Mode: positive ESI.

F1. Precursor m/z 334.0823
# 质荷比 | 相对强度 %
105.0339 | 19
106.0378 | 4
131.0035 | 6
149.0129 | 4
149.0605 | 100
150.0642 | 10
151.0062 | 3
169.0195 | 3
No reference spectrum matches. Formula: undetermined. Retention time: 213 s.

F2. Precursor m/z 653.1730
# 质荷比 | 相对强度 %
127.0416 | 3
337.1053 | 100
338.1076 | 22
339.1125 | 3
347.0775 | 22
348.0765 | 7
[M+H]+ of C29H32O17; a weak lead is COc1cc(-c2oc3c(OC)c(O)cc(O)c3c(=O)c2OC2OC(COC(=O)CC(C)(O)CC(=O)O)C(O)C(O)C2O)ccc1O or something close to it. Confidence 0.52. Retention time: 251 s.
Candidates for C29H32O17 [M+H]+, with the chance of each: COc1cc(-c2oc3c(OC)c(O)cc(O)c3c(=O)c2OC2OC(COC(=O)CC(C)(O)CC(=O)O)C(O)C(O)C2O)ccc1O, p=0.06; COc1cc(-c2oc3cc(O)cc(O)c3c(=O)c2OC2OC(COC(=O)CC(C)(O)CC(=O)O)C(O)C(O)C2O)cc(OC)c1O (in silico), p=0.04; not listed, p=0.90
Peak assignments: 347.0775: C17H15O8+

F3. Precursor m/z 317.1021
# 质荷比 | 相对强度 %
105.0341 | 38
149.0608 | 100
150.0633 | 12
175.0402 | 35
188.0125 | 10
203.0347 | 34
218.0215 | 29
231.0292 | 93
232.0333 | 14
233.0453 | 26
[M+H]+ of C17H16O6; a weak lead is Byakangelicol, COc1c2ccoc2c(OCC2OC2(C)C)c2oc(=O)ccc12 or something close to it. Confidence 0.52. Retention time: 337 s.
Candidates for C17H16O6 [M+H]+, with the chance of each: Byakangelicol, COc1c2ccoc2c(OCC2OC2(C)C)c2oc(=O)ccc12, p=0.26; C=C(C)C(O)COc1c2occc2c(OC)c2ccc(=O)oc12, p=0.22; not listed, p=0.52
Peak assignments: 233.0453: C12H9O5+ (C5H8O lost); 231.0292: C12H7O5+ (C5H10O lost); 203.0347: C11H7O4+ (C6H10O2 lost); 175.0402: C10H7O3+ (C7H10O3 lost); 149.0608: C9H9O2+ (C8H8O4 lost); 105.0341: C7H5O+

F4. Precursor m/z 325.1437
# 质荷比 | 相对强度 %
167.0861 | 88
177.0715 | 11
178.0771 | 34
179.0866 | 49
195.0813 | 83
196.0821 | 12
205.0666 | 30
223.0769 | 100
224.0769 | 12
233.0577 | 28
Likely formula C20H20O4 ([M+H]+, ion C20H21O4+). Confidence 0.86. Retention time: 425 s.
Candidates for C20H20O4 [M+H]+, with the chance of each: diethyl (E)-2,3-diphenylbut-2-enedioate, CCOC(=O)C(=C(C(=O)OCC)c1ccccc1)c1ccccc1, p=0.34; not listed, p=0.66
Peak assignments: 223.0769: C15H11O2+ (C5H10O2 lost); 205.0666: C15H9O+ (C5H12O3 lost); 195.0813: C14H11O+ (C6H10O3 lost); 179.0866: C14H11+ (C6H10O4 lost); 177.0715: C14H9+ (C6H12O4 lost); 167.0861: C13H11+ (C7H10O4 lost)

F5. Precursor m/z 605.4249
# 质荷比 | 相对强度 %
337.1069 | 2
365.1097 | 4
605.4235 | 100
Composition C30H62NaO10+; not identified further. Another ion of the same compound would help confirm this. Retention time: 464 s.

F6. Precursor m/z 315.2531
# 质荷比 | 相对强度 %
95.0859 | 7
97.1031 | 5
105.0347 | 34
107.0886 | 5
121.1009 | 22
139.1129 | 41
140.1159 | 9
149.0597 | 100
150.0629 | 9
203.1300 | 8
[M+H]+ of C18H34O4, probably Dibutyl sebacate, CCCCOC(=O)CCCCCCCCC(=O)OCCCC. Retention time: 517 s.

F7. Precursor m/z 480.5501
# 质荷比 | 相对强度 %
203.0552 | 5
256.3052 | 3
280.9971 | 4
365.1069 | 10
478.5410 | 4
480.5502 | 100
Best ion formula, uncertain: C33H70N+. Retention time: 569 s.

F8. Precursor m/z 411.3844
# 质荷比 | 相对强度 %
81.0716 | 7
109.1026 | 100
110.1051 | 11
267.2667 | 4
Composition C26H51O3+; not identified further. This scan alone may not settle the call. Confidence 0.97. Retention time: 587 s.
Peak assignments: 109.1026: C8H13+; 81.0716: C6H9+

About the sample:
Source given for the study: food fermentation metagenome
MS platform: maXis
Preparation in this study: Ethanol extraction of fermented liquids; C18 reversed-phase UHPLC, Bruker maXis Impact, positive polarity LC-MS/MS.
Extract: ethanol
Method: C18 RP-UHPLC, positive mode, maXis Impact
Title: GFOP - Food - Plate3 fermentedLQ
Accession: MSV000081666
